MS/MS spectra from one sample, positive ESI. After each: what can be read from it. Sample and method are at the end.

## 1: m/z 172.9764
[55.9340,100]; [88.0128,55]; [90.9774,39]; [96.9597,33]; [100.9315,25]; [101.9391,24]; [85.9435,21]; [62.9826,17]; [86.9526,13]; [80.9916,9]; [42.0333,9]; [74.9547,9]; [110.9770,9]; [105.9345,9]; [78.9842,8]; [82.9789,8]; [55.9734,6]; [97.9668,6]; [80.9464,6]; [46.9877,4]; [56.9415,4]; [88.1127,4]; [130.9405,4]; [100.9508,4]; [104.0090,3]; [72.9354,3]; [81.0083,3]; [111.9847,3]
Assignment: Reads as inorganic or metal-containing ion. Retention time: 42 s.

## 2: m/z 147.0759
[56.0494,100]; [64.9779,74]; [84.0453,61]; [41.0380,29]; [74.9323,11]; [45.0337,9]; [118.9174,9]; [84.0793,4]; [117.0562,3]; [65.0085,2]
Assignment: The ion is C5H11N2O3+. This scan alone may not settle the call. Retention time: 41 s.

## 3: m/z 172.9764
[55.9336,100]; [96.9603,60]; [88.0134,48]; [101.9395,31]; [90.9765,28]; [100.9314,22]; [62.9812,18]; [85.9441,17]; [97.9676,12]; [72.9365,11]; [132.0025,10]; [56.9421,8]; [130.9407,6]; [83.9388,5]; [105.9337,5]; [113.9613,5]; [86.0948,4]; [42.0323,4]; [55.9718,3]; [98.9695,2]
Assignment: Reads as inorganic or metal-containing ion. Retention time: 23 s.

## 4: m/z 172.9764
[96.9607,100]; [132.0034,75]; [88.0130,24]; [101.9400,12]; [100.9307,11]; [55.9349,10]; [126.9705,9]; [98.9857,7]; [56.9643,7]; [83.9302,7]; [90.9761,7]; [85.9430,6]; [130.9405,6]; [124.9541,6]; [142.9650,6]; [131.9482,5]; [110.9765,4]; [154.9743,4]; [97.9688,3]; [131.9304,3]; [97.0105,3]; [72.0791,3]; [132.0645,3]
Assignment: Reads as inorganic or metal-containing ion. Retention time: 42 s.

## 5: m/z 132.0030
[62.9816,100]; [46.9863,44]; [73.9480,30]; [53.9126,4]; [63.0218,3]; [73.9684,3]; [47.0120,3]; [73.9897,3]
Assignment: Reads as inorganic or metal-containing ion. Retention time: 25 s.

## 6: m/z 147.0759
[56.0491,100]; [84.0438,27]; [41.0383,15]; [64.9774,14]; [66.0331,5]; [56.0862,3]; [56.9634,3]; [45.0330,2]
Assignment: [M+H]+ of C5H10N2O3, probably Glutamine, NC(=O)CCC(N)C(=O)O. Likely class: Carboxylic acids and derivatives. Retention time: 37 s.
Candidates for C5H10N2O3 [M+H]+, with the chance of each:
Glutamine, NC(=O)CCC(N)C(=O)O 0.87
none of these 0.13
Peak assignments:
41.0383 = C3H5+
56.0491 = C3H6N+ loss of C2H5NO3
66.0331 = C4H4N+ loss of CH7NO3
84.0438 = C4H6NO+ loss of CH5NO2

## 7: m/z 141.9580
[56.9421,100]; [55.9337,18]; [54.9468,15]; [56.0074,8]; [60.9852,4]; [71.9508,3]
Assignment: Reads as inorganic or metal-containing ion. Retention time: 25 s.

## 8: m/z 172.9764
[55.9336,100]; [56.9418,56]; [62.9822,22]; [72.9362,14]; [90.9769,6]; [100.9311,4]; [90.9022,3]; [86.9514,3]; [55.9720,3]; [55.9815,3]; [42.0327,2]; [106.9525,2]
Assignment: Reads as inorganic or metal-containing ion. Retention time: 24 s.

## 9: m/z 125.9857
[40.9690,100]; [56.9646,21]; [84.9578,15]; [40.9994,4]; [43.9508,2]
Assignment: Reads as inorganic or metal-containing ion. Retention time: 42 s.

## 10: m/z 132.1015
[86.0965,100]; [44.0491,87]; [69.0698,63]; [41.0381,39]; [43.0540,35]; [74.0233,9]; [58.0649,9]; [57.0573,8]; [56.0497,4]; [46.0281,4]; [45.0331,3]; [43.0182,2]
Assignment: [M+H]+ of C6H13NO2; a weak lead is Leucine, CC(C)CC(N)C(=O)O or something close to it. Likely class: Carboxylic acids and derivatives. Retention time: 30 s.
Candidates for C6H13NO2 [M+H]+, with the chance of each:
Leucine, CC(C)CC(N)C(=O)O 0.63
Isoleucine, CCC(C)C(N)C(=O)O 0.13
none of these 0.24
Peak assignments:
41.0381 = C3H5+ loss of C3H9NO2
43.0540 = C3H7+ loss of C3H7NO2
44.0491 = C2H6N+ loss of C4H8O2
56.0497 = C3H6N+ loss of C3H8O2
58.0649 = C3H8N+ loss of C3H6O2
69.0698 = C5H9+ loss of CH5NO2
74.0233 = C2H4NO2+ loss of C4H10
86.0965 = C5H12N+ loss of CH2O2

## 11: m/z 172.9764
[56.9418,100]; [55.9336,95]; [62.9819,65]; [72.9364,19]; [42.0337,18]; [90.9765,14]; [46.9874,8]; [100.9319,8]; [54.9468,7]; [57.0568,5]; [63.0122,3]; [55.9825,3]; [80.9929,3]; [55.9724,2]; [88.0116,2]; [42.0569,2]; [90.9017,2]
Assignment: Reads as inorganic or metal-containing ion. Retention time: 42 s.

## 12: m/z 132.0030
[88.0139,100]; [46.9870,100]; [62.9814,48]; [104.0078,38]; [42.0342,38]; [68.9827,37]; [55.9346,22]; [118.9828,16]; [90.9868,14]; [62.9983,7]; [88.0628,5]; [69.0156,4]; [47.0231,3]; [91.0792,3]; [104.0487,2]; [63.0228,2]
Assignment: Reads as salt cluster ion (C3H4NO2Na2+). This scan alone may not settle the call. Retention time: 25 s.

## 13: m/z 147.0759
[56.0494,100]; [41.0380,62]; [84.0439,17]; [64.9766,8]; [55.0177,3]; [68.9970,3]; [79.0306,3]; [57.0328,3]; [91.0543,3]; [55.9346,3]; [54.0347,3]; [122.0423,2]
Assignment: [M+H]+ of C5H10N2O3, probably Glutamine, NC(=O)CCC(N)C(=O)O. Likely class: Carboxylic acids and derivatives. Retention time: 33 s.
Candidates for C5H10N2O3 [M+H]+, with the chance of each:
Glutamine, NC(=O)CCC(N)C(=O)O 0.87
none of these 0.13
Peak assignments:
41.0380 = C3H5+
56.0494 = C3H6N+ loss of C2H5NO3
84.0439 = C4H6NO+ loss of CH5NO2

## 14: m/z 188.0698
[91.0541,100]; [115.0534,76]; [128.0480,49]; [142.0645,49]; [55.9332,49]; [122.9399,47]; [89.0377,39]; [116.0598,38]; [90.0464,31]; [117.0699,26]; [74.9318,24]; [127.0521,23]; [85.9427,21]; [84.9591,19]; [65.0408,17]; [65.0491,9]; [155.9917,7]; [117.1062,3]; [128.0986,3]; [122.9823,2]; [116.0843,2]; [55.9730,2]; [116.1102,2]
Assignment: Tentative composition C11H10NO2+. Retention time: 43 s.
Peak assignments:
89.0377 = C7H5+ loss of C4H5NO2
90.0464 = C7H6+•
91.0541 = C7H7+ loss of C4H3NO2
115.0534 = C9H7+ loss of C2H3NO2
117.0699 = C9H9+ loss of C2HNO2
128.0480 = C9H6N+ loss of C2H4O2
142.0645 = C10H8N+ loss of CH2O2

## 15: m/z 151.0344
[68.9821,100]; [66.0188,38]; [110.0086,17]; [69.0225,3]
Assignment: Tentative composition C3H7N2O5+. Another ion of the same compound would help confirm this. Much of the strong signal is not assigned to this ion. Retention time: 26 s.

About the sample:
Source: Thapsia garganica
Preparation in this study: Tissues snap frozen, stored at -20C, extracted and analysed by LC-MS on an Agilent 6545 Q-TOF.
Study: Thapsia Chemical Defense
